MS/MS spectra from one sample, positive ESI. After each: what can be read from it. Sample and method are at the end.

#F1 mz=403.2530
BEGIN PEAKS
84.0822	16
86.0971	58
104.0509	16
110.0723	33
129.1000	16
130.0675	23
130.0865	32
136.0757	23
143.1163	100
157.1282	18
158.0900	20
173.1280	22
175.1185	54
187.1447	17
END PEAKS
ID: Ion C18H35N4O6+, likely [M+H]+ of C18H34N4O6; structure open. This scan alone may not settle the call. Confidence 0.90. Retention time: 3.2 min.
Annotated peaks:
  175.1185: C6H15N4O2+
  173.1280: C8H17N2O2+
  143.1163: C7H15N2O+
  136.0757: C8H10NO+
  130.0865: C6H12NO2+
  86.0971: C5H12N+

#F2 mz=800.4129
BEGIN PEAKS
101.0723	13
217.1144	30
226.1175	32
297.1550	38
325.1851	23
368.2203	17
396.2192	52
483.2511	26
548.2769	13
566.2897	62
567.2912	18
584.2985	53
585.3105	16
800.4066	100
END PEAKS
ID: Tentative composition C34H58N9O13+. Confidence 0.69. Retention time: 2.9 min.
Annotated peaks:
  800.4066: C34H58N9O13+ precursor
  226.1175: C10H16N3O3+

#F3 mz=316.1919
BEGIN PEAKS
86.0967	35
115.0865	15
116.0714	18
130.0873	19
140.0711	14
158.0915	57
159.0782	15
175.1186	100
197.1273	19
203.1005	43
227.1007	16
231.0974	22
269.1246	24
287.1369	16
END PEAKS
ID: Fragments with one fitting formula: 140.0711 C7H10NO2+, 115.0865 C5H11N2O+, 86.0967 C5H12N+. Often a marker: 86.0967 (leucine or isoleucine immonium); isomers are possible. Retention time: 2.8 min.

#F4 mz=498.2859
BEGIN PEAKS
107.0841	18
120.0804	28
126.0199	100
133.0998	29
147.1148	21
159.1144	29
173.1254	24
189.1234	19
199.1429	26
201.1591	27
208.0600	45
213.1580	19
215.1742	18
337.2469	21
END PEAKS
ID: Ion formula C26H44NO6S+; adduct and structure open. Some main peaks are unassigned, so the spectrum may be mixed. Retention time: 4.4 min.

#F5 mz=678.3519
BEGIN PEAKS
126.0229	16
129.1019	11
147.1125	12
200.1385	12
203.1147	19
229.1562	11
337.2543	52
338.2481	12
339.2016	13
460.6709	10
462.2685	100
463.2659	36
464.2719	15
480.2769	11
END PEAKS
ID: Tentative composition C32H56NO12S+. This scan alone may not settle the call. Confidence 0.73. Retention time: 4.4 min.
Structure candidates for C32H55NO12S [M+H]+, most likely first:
  CC(CCC(=O)NCCS(=O)(=O)O)C1CCC2C3C(O)CC4CC(OC5OC(CO)C(O)C(O)C5O)CCC4(C)C3CC(O)C12C 0.34
  none of these 0.66
Annotated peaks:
  463.2659: C26H39O7+
  462.2685: C22H40NO9+
  339.2016: C15H31O8+
  337.2543: C21H37OS+

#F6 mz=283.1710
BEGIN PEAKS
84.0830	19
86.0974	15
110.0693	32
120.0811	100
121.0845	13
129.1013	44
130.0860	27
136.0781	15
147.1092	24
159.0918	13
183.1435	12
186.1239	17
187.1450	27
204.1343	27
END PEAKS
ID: Not annotated. Retention time: 3.7 min.

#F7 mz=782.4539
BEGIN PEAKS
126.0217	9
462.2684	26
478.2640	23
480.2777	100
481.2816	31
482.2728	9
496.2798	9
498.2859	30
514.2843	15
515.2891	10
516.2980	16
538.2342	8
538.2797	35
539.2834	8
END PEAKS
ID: Tentative composition C41H68NO11S+. Confidence 0.68. Retention time: 4.2 min.
Structure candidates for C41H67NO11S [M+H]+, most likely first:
  CC(CCC(=O)NCCS(=O)(=O)O)C1CCC2C3C(O)C(O)C4CC(OC5OC6OC7(C)CCC8C(C)CCC(C5C)C68OO7)CCC4(C)C3CCC12C 0.11
  CC(CCC(=O)NCCS(=O)(=O)O)C1CCC2C3C(OC4OC5OC6(C)CCC7C(C)CCC(C4C)C57OO6)CC4CC(O)CCC4(C)C3CC(O)C12C 0.10
  CC(CCC(=O)NCCS(=O)(=O)O)C1CCC2C3C(O)CC4CC(OC5OC6OC7(C)CCC8C(C)CCC(C5C)C68OO7)CCC4(C)C3CC(O)C12C 0.08
  none of these 0.71
Annotated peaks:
  538.2797: C28H44NO7S+
  516.2980: C26H46NO7S+
  514.2843: C26H44NO7S+
  482.2728: C25H40NO8+
  478.2640: C22H40NO10+
  126.0217: C2H8NO3S+

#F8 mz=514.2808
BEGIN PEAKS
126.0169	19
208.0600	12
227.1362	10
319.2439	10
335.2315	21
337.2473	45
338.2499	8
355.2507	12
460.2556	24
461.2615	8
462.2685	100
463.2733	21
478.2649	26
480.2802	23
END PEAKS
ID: Ion formula C26H44NO7S+; adduct and structure open. This scan alone may not settle the call. Retention time: 4.4 min.

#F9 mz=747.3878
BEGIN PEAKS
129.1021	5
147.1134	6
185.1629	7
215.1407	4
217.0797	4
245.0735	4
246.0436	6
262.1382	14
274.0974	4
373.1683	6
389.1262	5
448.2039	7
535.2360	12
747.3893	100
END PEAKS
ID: Fragments with one fitting formula: 129.1021 C6H13N2O+. Retention time: 2.2 min.

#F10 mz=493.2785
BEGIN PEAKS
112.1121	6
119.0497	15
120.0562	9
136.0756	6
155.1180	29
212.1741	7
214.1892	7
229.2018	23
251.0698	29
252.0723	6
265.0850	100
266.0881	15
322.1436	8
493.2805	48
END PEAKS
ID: Tentatively O=C1C2c3cc(ccc3OC2c2ccc(O)cc2)C2CC(O)=NCCCN1CCCCNCCCN2 or a related isomer (C28H36N4O4, [M+H]+). Confidence 0.51. Retention time: 3.7 min.
Structure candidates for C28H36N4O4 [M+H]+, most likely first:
  O=C1C2c3cc(ccc3OC2c2ccc(O)cc2)C2CC(O)=NCCCN1CCCCNCCCN2 0.35
  O=C1CC2NCCCNCCCCN(CCCN1)C(=O)C=Cc1ccc(O)c(c1)Oc1ccc2cc1 0.12
  O=C1CC2NCCCNCCCCN(CCCN1)C(=O)C1c3c(cccc32)OC1c1ccc(O)cc1 0.11
  O=C1CC2NCCCCNCCCN(CCCN1)C(=O)C1c3cc2ccc3OC1c1ccc(O)cc1 0.06
  none of these 0.36
Annotated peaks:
  493.2805: C28H37N4O4+ precursor
  322.1436: C20H20NO3+
  265.0850: C17H13O3+
  251.0698: C16H11O3+
  229.2018: C11H25N4O+
  214.1892: C11H24N3O+
  212.1741: C11H22N3O+
  155.1180: C8H15N2O+
  136.0756: C8H10NO+
  119.0497: C8H7O+
  112.1121: C7H14N+

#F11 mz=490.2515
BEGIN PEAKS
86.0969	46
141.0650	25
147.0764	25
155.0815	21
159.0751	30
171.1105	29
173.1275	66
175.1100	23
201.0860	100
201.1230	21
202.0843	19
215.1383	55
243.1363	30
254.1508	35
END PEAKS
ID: Ion C20H36N5O9+, likely [M+H]+ of C20H35N5O9; structure open. Confidence 0.90. Retention time: 2.8 min.
Structure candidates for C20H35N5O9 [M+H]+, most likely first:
  CC(C)CC(NC(=O)C(CO)NC(=O)C(C)N)C(=O)NC(CCC(=O)O)C(=O)NC(C)C(=O)O (in silico) 0.11
  CCC(C)C(NC(=O)C(N)CO)C(=O)NC(CCC(=O)O)C(=O)NC(C)C(=O)NC(C)C(=O)O (in silico) 0.03
  none of these 0.86
Annotated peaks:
  243.1363: C16H19O2+
  215.1383: C10H19N2O3+
  201.1230: C9H17N2O3+
  201.0860: C8H13N2O4+
  173.1275: C8H17N2O2+
  159.0751: C6H11N2O3+
  155.0815: C7H11N2O2+
  147.0764: C5H11N2O3+
  141.0650: C6H9N2O2+
  86.0969: C5H12N+

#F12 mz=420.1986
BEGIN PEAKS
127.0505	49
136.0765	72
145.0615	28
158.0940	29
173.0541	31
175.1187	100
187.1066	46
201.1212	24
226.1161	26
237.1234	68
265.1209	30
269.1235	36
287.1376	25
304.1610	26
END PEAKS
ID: Fragments with one fitting formula: 173.0541 C6H9N2O4+. Retention time: 2.7 min.

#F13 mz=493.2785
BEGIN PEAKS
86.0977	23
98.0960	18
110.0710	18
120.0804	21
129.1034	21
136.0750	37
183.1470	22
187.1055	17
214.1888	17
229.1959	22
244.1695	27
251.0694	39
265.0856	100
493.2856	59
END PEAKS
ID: Fragments with one fitting formula: 120.0804 C8H10N+, 98.0960 C6H12N+. Often a marker: 120.0804 (phenylalanine immonium); isomers are possible. Retention time: 3.4 min.

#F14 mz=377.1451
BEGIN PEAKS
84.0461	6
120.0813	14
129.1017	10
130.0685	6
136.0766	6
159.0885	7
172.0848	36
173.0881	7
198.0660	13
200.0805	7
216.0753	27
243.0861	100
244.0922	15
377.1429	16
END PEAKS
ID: [M+H]+ of C17H20N4O6, probably Riboflavin, Cc1cc2nc3c(=O)[nH]c(=O)nc-3n(CC(O)C(O)C(O)CO)c2cc1C. Likely class: Pteridines and derivatives. Confidence 0.88. Retention time: 3.2 min.
Structure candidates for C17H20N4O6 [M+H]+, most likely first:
  Riboflavin, Cc1cc2nc3c(=O)[nH]c(=O)nc-3n(CC(O)C(O)C(O)CO)c2cc1C 0.88
  none of these 0.12
Annotated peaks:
  377.1429: C17H21N4O6+ precursor
  216.0753: C11H10N3O2+
  200.0805: C11H10N3O+
  198.0660: C11H8N3O+
  129.1017: C6H13N2O+
  120.0813: C8H10N+

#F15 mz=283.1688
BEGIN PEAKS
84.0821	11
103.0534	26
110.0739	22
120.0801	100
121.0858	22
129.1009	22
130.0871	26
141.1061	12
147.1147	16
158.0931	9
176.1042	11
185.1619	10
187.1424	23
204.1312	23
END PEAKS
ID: Fragments with one fitting formula: 120.0801 C8H10N+, 103.0534 C8H7+. Often a marker: 120.0801 (phenylalanine immonium); isomers are possible. Retention time: 3.7 min.

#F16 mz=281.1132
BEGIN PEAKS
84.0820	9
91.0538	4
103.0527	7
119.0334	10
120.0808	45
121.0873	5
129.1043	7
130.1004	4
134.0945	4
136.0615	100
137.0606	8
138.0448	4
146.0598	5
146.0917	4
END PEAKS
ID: Tentative composition C13H17N2O5+. This scan alone may not settle the call. Retention time: 2.4 min.

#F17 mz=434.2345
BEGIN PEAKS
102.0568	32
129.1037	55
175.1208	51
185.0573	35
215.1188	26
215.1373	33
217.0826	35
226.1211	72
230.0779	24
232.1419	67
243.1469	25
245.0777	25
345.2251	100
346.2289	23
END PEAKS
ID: Unknown. Retention time: 4.3 min.

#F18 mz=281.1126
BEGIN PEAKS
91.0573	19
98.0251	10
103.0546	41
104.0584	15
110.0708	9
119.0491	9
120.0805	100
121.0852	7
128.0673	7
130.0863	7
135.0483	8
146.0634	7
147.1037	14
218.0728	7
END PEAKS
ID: Tentatively H-phe-asp-oh, NC(Cc1ccccc1)C(=O)NC(CC(=O)O)C(=O)O or a related isomer (C13H16N2O5, [M+H]+). Likely class: Carboxylic acids and derivatives. Confidence 0.50. Retention time: 2.4 min.
Structure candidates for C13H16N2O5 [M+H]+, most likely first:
  H-phe-asp-oh, NC(Cc1ccccc1)C(=O)NC(CC(=O)O)C(=O)O 0.40
  Asp-Phe, NC(CC(=O)O)C(=O)NC(Cc1ccccc1)C(=O)O 0.14
  none of these 0.46
Annotated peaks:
  147.1037: C10H13N+•
  130.0863: C6H12NO2+
  120.0805: C8H10N+
  119.0491: C8H7O+
  103.0546: C8H7+

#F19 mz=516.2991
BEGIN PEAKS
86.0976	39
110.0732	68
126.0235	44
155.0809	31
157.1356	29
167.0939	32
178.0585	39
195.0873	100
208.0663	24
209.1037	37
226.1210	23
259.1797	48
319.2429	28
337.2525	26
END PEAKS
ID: Ion formula C26H46NO7S+; adduct and structure open. This scan alone may not settle the call. Retention time: 5.1 min.

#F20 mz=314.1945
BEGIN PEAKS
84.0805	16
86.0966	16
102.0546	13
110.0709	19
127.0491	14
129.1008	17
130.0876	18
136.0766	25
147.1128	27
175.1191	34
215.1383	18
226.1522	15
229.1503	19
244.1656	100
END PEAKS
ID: Fragments with one fitting formula: 102.0546 C4H8NO2+, 86.0966 C5H12N+, 84.0805 C5H10N+. Often a marker: 86.0966 (leucine or isoleucine immonium), 84.0805 (lysine or pipecolate immonium); isomers are possible. Retention time: 2.6 min.

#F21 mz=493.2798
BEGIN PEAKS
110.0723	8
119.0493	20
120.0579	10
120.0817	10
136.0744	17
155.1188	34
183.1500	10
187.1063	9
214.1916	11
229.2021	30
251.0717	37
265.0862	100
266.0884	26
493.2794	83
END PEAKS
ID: Tentatively O=C1CC2NCCCNCCCCN(CCCN1)C(=O)C1c3c(cccc32)OC1c1ccc(O)cc1 or a related isomer (C28H36N4O4, [M+H]+). Confidence 0.50. Retention time: 3.5 min.
Structure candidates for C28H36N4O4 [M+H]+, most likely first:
  O=C1C2c3cc(ccc3OC2c2ccc(O)cc2)C2CC(O)=NCCCN1CCCCNCCCN2 0.27
  O=C1CC2NCCCNCCCCN(CCCN1)C(=O)C=Cc1ccc(O)c(c1)Oc1ccc2cc1 0.15
  O=C1CC2NCCCNCCCCN(CCCN1)C(=O)C1c3c(cccc32)OC1c1ccc(O)cc1 0.14
  none of these 0.44
Annotated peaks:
  493.2794: C28H37N4O4+ precursor
  265.0862: C17H13O3+
  229.2021: C11H25N4O+
  214.1916: C11H24N3O+
  187.1063: C8H15N2O3+
  136.0744: C8H10NO+
  119.0493: C8H7O+

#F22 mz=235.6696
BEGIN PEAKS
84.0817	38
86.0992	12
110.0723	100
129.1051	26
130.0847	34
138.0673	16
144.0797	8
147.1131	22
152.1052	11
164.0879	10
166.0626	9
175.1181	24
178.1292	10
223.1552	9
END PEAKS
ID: No annotation. Retention time: 3.3 min.

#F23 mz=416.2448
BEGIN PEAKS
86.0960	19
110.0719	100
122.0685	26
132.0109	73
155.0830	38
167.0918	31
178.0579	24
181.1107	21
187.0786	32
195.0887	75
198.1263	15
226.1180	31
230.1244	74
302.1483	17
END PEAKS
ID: Fragments with one fitting formula: 86.0960 C5H12N+. Often a marker: 86.0960 (leucine or isoleucine immonium); isomers are possible. Retention time: 5.1 min.

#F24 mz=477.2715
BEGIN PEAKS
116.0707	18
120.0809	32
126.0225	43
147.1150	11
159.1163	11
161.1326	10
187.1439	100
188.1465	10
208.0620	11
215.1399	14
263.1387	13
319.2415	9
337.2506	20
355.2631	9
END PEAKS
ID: Ion C24H37N4O6+, likely [M+H]+ of C24H36N4O6; structure open. Confidence 0.76. Retention time: 4.1 min.
Annotated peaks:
  337.2506: C22H31N3+•
  263.1387: C14H19N2O3+
  215.1399: C13H17N3+•
  208.0620: C13H8N2O+•
  187.1439: C9H19N2O2+
  161.1326: C12H17+
  159.1163: C12H15+
  120.0809: C8H10N+
  116.0707: C5H10NO2+

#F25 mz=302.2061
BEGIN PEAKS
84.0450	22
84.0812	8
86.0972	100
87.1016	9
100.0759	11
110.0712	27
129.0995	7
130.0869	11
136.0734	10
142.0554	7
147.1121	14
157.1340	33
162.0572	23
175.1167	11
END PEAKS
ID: Tentative composition C14H28N3O4+. Confidence 0.51. Retention time: 3.0 min.
Structure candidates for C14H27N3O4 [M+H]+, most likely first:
  CC(=O)NC(CC(C)C)C(=O)NC(CCCCN)C(=O)O 0.08
  Ala-Ile-Val, CCC(C)C(NC(=O)C(C)N)C(=O)NC(C(=O)O)C(C)C 0.06
  Ile-Ala-Val, CCC(C)C(N)C(=O)NC(C)C(=O)NC(C(=O)O)C(C)C 0.05
  Leu-Ala-Val, CC(C)CC(N)C(=O)NC(C)C(=O)NC(C(=O)O)C(C)C 0.04
  Ala-Leu-Val, CC(C)CC(NC(=O)C(C)N)C(=O)NC(C(=O)O)C(C)C 0.03
  none of these 0.74
Annotated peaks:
  157.1340: C8H17N2O+
  147.1121: C6H15N2O2+
  110.0712: C5H8N3+
  100.0759: C5H10NO+
  86.0972: C5H12N+
  84.0812: C5H10N+
  84.0450: C4H6NO+

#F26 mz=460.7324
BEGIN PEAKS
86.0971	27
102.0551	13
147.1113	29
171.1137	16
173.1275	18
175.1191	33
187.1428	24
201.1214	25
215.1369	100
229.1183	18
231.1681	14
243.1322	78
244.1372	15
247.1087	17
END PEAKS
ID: Fragments with one fitting formula: 147.1113 C6H15N2O2+, 102.0551 C4H8NO2+, 86.0971 C5H12N+. Often a marker: 86.0971 (leucine or isoleucine immonium); isomers are possible. Retention time: 3.5 min.

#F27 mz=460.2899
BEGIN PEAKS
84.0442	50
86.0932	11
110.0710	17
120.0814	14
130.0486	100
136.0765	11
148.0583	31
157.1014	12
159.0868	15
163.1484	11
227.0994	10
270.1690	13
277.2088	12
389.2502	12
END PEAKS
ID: Ion C23H42NO8+, likely [M+H]+ of C23H41NO8; structure open. Likely class: Carboxylic acids and derivatives. This scan alone may not settle the call. Confidence 0.76. Retention time: 4.7 min.
Annotated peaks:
  389.2502: C20H37O7+ loss of C3H5NO
  270.1690: C14H24NO4+
  163.1484: C12H19+
  157.1014: C12H13+
  130.0486: C5H8NO3+
  120.0814: C8H10N+
  84.0442: C4H6NO+

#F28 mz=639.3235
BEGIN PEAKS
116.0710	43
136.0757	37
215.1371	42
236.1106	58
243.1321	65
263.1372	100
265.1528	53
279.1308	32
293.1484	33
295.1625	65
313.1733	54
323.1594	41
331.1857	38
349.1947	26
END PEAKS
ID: Tentative composition C30H47N4O11+. Confidence 0.64. Retention time: 3.6 min.
Structure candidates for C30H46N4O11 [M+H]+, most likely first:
  CC(C)CC(NC(=O)C(NCC(=O)C(O)C(O)C(O)CO)C(C)O)C(=O)NC(Cc1ccccc1)C(=O)N1CCCC1C(=O)O (in silico) 0.14
  none of these 0.86
Annotated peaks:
  331.1857: C15H27N2O6+
  323.1594: C16H23N2O5+
  313.1733: C15H25N2O5+
  295.1625: C15H23N2O4+
  293.1484: C15H21N2O4+
  265.1528: C14H21N2O3+
  263.1372: C14H19N2O3+
  243.1321: C11H19N2O4+
  215.1371: C10H19N2O3+
  136.0757: C8H10NO+
  116.0710: C5H10NO2+

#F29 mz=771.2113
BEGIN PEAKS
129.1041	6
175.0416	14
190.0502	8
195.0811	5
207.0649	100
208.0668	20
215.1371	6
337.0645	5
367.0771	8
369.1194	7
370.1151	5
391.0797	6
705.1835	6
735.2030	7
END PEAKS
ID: Ion formula C37H39O18+; adduct and structure open. This scan alone may not settle the call. Confidence 0.98. Retention time: 3.7 min.
Annotated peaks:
  705.1835: C36H33O15+ loss of CH6O3
  391.0797: C22H15O7+
  207.0649: C11H11O4+

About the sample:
Organism: Mus musculus
Acquired on: maXis
Treatment: vehicle gavage
Material: ileum
Extract: methanol-water (7:3)
Health: healthy
Method: C18 reverse phase, ESI positive, maXis Impact HD
Background: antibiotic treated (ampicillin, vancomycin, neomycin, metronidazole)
Data set: Antibiotic Mice All Tissue
MassIVE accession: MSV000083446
